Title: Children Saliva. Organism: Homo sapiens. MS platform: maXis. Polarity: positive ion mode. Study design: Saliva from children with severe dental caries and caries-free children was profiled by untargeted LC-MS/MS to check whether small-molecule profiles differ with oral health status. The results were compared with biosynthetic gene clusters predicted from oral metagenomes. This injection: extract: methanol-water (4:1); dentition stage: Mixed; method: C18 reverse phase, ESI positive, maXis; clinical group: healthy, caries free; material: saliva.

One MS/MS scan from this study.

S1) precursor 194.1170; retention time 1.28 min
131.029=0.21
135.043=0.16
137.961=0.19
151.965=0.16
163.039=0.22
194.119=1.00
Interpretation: Tentative composition C11H16NO2+. This scan alone may not settle the call.
